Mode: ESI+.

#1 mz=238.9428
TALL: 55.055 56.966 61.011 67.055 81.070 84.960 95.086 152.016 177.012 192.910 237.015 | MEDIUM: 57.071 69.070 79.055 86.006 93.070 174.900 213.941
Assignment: No confident match or formula. Retention 357 s.

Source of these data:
Sample origin: Mus musculus
Instrument: Q Exactive
Study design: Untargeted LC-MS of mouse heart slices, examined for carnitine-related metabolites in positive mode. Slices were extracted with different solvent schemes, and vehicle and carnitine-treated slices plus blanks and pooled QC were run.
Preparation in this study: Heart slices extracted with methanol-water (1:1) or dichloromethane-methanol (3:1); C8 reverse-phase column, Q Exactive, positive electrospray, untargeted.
Latitude and longitude as deposited: 35.19 N, 97.44 W
Method: C8 column, positive mode, Q Exactive
Extract: methanol-water (1:1)
Treatment: vehicle
Material: heart slices
Study: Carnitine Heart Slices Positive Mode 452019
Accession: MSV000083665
